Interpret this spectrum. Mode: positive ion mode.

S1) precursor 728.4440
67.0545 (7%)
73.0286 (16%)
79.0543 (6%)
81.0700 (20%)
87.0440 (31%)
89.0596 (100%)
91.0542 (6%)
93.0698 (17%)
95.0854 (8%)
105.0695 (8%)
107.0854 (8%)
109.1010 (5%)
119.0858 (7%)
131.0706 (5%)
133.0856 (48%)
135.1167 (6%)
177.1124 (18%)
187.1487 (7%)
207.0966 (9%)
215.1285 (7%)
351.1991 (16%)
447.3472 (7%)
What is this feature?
Best ion formula, uncertain: C34H66NO15+. This scan alone may not settle the call. Retention 309 s.
Structure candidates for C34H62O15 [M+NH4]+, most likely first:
  O=C(O)CCCCCCCC(=O)OCCOCCOCCOCCOCCOCCOCCOCCOC(=O)CCCCCCCC(=O)O (in silico): 0.10
  other: 0.90
Fragment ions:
  67.0545: C5H7+
  73.0286: C3H5O2+
  79.0543: C6H7+
  81.0700: C6H9+
  87.0440: C4H7O2+
  89.0596: C4H9O2+
  91.0542: C7H7+
  93.0698: C7H9+
  95.0854: C7H11+
  105.0695: C8H9+
  107.0854: C8H11+
  109.1010: C8H13+
  119.0858: C9H11+
  131.0706: C6H11O3+
  135.1167: C10H15+
  177.1124: C8H17O4+
  187.1487: C14H19+
  215.1285: C11H19O4+
  351.1991: C16H31O8+

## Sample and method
Organism or sample type: Homo sapiens
Acquired on: Q Exactive
Study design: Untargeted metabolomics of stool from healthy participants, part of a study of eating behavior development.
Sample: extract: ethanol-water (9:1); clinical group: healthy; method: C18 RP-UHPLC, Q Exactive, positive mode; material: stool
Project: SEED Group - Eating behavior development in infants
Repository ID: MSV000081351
